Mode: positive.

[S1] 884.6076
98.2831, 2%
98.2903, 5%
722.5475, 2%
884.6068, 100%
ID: The ion is C46H87NNaO13+. This ion alone may not settle the call. Retention 483 s. Energy setting: 25.

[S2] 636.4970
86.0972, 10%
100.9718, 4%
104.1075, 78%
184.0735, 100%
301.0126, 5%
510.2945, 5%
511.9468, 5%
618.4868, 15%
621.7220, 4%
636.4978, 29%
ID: Tentatively the lipid LPC 26:0 (C34H70NO7P, [M+H]+). Retention 483 s. Energy setting: 25.
Assigned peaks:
- 86.0972 = C5H12N+
- 104.1075 = C5H14NO+
- 184.0735 = C5H15NO4P+
- 618.4868 = C34H69NO6P+
- 636.4978 = C34H71NO7P+ precursor

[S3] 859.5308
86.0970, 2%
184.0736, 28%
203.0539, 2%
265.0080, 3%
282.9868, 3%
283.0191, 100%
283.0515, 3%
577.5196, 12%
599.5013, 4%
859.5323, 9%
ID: Ion formula probably C43H81NaO13P+. Retention 484 s. Energy setting: 25.

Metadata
Species: Homo sapiens
Mass spectrometer: Thermo Q Exactive Orbitrap
This injection: blank or medium control
Sample: material: renal cancer cells; extract: methanol-chloroform lipid extraction; genotype: control shRNA (shNC); strain: RCC4; method: positive ion mode; medium: DMEM with 10% fetal bovine serum
Data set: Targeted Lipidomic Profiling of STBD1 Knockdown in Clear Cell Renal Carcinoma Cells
